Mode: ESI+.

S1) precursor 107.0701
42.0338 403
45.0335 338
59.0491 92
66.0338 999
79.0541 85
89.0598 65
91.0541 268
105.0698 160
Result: Small ions: 89.0598 C4H9O2+, 59.0491 C3H7O+, 45.0335 C2H5O+, 42.0338 C2H4N+. No confident formula. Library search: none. Collision energy 30.

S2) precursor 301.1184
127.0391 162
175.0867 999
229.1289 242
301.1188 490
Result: Ion formula probably C16H17N2O4+. Confidence 0.62. Collision energy 30.
Peaks:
  127.0391 C6H7O3+
  175.0867 C10H11N2O+
  301.1188 C16H17N2O4+ precursor

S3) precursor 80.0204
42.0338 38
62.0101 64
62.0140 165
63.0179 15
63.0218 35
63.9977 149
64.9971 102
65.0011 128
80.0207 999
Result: Precursor loses H2O to 62.0101. No confident formula. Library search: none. Collision energy 30.

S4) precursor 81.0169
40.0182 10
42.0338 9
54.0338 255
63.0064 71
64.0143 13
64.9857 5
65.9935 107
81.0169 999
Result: Precursor loses H2O to 63.0064. No confident formula. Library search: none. Collision energy 30.

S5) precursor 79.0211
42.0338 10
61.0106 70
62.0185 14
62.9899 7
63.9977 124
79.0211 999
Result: Likely Dimethyl sulfoxide, C[S+](C)[O-] (C2H6OS, [M+H]+). Confidence 0.90. Collision energy 30.
Candidates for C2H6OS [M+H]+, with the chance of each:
  Dimethyl sulfoxide, C[S+](C)[O-] 90%
  something else 10%
Peaks:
  61.0106 C2H5S+ (H2O lost)
  62.9899 CH3OS+ (CH4 lost)
  79.0211 C2H7OS+ precursor

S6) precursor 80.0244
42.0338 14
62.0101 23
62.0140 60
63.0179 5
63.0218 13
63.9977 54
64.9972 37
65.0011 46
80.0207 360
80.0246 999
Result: Composition C2H7OS+; not identified further. The selected precursor is its M+1 isotope peak. Collision energy 30.

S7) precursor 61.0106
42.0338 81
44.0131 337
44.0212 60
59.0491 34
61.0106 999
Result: Composition C2H5S+; not identified further. Another ion of the same compound would help confirm this. Collision energy 30.

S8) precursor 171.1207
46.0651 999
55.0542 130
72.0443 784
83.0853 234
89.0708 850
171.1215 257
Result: Small ions: 89.0708 C3H9N2O+, 83.0853 C6H11+, 55.0542 C4H7+, 46.0651 C2H8N+. No confident formula. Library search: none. Collision energy 30.
